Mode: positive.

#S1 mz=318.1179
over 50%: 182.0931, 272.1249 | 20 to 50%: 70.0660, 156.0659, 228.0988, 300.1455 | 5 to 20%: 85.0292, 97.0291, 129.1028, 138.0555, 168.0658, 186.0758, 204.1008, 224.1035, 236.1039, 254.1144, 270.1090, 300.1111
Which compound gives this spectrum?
Best ion formula, uncertain: C13H20NO8+. This ion alone may not settle the call. Observed at 151 s.

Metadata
Source given for the study: cereal vinegar sediment (food)
Acquired on: Q Exactive HF-X
Preparation in this study: 100 mg sediment extracted with 80% methanol containing 2-chlorophenylalanine, bead grinding, ultrasonication, centrifugation, 0.22 um filtration. Vanquish UHPLC, HSS T3 column, Q Exactive HF-X, positive mode, DDA HCD.
Study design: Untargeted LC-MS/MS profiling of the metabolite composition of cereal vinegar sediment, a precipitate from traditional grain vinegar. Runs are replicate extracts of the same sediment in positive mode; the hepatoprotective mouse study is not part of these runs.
Run details: material: cereal vinegar sediment; method: positive mode, HSS T3, Q Exactive HF-X; extract: 80% methanol
Study: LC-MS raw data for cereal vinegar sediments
Tags: cereal vinegar sediment, LC-MS
